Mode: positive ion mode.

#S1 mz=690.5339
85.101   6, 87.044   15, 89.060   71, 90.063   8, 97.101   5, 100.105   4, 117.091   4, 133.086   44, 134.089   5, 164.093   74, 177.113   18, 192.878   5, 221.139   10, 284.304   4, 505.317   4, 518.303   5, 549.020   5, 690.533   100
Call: By mass alone: 164.093 C7H10N5+, 117.091 C6H13O2+, 97.101 C7H13+, 89.060 C4H9O2+, 87.044 C4H7O2+, 85.101 C6H13+. The spectrum may be mixed. It comes off at 8.5 min. Collision energy 35.

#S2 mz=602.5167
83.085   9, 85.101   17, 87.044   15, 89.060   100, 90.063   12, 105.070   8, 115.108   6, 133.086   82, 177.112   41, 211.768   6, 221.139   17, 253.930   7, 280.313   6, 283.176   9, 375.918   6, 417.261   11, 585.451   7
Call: By mass alone: 105.070 C8H9+, 89.060 C4H9O2+, 87.044 C4H7O2+, 85.101 C6H13+, 83.085 C6H11+. The spectrum may be mixed. It comes off at 8.4 min. Collision energy 35.

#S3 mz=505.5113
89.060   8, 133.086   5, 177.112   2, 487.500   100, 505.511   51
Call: Precursor loses H2O to 487.500. Candidate ion formulas, none certain: C33H65N2O+ (62% of fragment height). If right, neutral C33H64N2O, [M+H]+. The spectrum may be mixed. It comes off at 8.4 min. Collision energy 35.

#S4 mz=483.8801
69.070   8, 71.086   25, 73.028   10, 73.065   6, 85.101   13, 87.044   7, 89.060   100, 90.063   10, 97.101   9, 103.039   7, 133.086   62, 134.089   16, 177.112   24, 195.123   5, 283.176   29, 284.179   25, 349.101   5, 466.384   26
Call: By mass alone: 103.039 C4H7O3+, 97.101 C7H13+, 89.060 C4H9O2+, 87.044 C4H7O2+, 85.101 C6H13+, 73.065 C4H9O+, 73.028 C3H5O2+, 71.086 C5H11+, 69.070 C5H9+. The spectrum may be mixed. It comes off at 8.4 min. Collision energy 35.

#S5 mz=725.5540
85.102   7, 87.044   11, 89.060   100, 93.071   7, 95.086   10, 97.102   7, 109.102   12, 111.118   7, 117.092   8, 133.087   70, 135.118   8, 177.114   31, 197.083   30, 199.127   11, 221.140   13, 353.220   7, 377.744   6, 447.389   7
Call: By mass alone: 109.102 C8H13+, 97.102 C7H13+, 95.086 C7H11+, 89.060 C4H9O2+, 87.044 C4H7O2+, 85.102 C6H13+. The spectrum may be mixed. It comes off at 8.5 min. Collision energy 35.

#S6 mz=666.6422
89.060   3, 311.295   100 = C20H39O2+, 666.642   59 = C42H84NO4+ precursor
Call: Tentative composition C42H84NO4+. It comes off at 8.5 min. Collision energy 35.

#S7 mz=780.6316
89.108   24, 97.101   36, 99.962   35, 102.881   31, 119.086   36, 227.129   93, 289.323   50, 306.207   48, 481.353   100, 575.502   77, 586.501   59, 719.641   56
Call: By mass alone: 119.086 C9H11+, 97.101 C7H13+, 89.108 C4H13N2+. It comes off at 8.5 min. Collision energy 35.

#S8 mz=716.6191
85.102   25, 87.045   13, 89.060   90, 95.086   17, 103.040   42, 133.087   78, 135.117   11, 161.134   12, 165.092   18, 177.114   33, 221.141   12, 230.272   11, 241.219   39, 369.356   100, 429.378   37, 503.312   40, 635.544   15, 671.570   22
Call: By mass alone: 135.117 C10H15+, 95.086 C7H11+, 89.060 C4H9O2+, 87.045 C4H7O2+, 85.102 C6H13+. The spectrum may be mixed. It comes off at 8.5 min. Collision energy 35.

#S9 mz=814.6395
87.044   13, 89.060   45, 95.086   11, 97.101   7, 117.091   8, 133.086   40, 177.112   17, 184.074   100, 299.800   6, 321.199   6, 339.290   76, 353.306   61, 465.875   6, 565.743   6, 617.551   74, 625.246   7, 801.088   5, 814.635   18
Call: By mass alone: 117.091 C6H13O2+, 97.101 C7H13+, 95.086 C7H11+, 89.060 C4H9O2+, 87.044 C4H7O2+. The spectrum may be mixed. It comes off at 8.5 min. Collision energy 35.

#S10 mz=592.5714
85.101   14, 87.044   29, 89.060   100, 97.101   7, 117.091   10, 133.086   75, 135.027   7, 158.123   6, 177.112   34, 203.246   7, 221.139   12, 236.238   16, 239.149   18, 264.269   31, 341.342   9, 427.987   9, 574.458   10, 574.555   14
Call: By mass alone: 117.091 C6H13O2+, 97.101 C7H13+, 89.060 C4H9O2+, 87.044 C4H7O2+, 85.101 C6H13+. The spectrum may be mixed. It comes off at 8.5 min. Collision energy 35.

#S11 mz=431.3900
78.064   7, 83.085   9 = C6H11+, 90.977   7, 113.013   6, 113.895   7, 120.849   8, 137.096   9 = C9H13O+, 156.950   7, 165.091   100 = C10H13O2+, 258.874   7, 294.879   8, 431.389   15 = C29H51O2+ precursor
Call: Tentative composition C29H51O2+. It comes off at 8.5 min. Collision energy 35.

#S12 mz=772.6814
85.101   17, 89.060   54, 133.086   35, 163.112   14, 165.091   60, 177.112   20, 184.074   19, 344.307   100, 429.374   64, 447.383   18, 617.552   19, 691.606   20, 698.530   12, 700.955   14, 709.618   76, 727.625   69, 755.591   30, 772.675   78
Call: By mass alone: 163.112 C11H15O+, 89.060 C4H9O2+, 85.101 C6H13+. The spectrum may be mixed. It comes off at 8.5 min. Collision energy 35.

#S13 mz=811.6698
125.000   7 = C2H6O4P+, 184.074   100 = C5H15NO4P+, 811.673   5 = C47H92N2O6P+ precursor
Call: C47H92N2O6P+; most likely C47H91N2O6P as [M+H]+. No structure assigned. Likely class: Sphingolipids. It comes off at 8.4 min. Collision energy 35.

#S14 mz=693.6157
87.027   4, 115.087   53 = C5H11N2O+, 116.071   8 = C5H10NO2+, 236.281   4, 241.882   4, 325.211   5, 361.324   6, 379.334   30 = C23H43N2O2+, 380.318   12 = C26H40N2+•, 397.344   21 = C23H45N2O3+, 436.851   4, 469.367   10, 648.391   4, 693.615   100 = C42H81N2O5+ precursor
Call: C42H81N2O5+; most likely C42H80N2O5 as [M+H]+. No structure assigned. Likely class: Carboxylic acids and derivatives. It comes off at 8.5 min. Collision energy 35.
Structure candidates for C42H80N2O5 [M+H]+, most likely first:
CCCCCCCCCC=CCCCCCCCC(=O)OC(CCCCCCCCC)CCCCCCCC(=O)NC(CCCN)C(=O)O: 0.30
CCCCCCCCCCCCCCCC(CC(=O)NC(CCCN)C(=O)O)OC(=O)CCCCCCCCCC1CC1CCCCCC: 0.10
other: 0.60

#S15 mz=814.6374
87.044   6 = C4H7O2+, 89.060   19, 95.086   3, 117.091   3, 125.000   5 = C2H6O4P+, 133.086   16, 177.113   6, 184.074   100 = C5H15NO4P+, 221.139   4, 339.291   45 = C24H37N+•, 353.307   39 = C22H41O3+, 364.669   3, 447.668   3, 575.641   3, 617.553   42, 623.036   4, 657.690   3, 814.636   25 = C46H89NO8P+ precursor
Call: Lipid PC 38:2 (C46H88NO8P, [M+H]+); chains and positions are not fixed. This scan alone may not settle the call. The spectrum may be mixed. It comes off at 8.4 min. Collision energy 35.

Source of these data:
Source: Homo sapiens
MS platform: Obitrap ID-X Tribrid
Study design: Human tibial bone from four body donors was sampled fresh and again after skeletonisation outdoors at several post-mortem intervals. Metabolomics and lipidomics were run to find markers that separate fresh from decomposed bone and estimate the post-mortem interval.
Sample: clinical group: deceased body donor; time: 219 days post-mortem; method: reversed-phase C18, positive ESI, lipidomics; material: tibial bone; decomposition stage: Skeletonised
Data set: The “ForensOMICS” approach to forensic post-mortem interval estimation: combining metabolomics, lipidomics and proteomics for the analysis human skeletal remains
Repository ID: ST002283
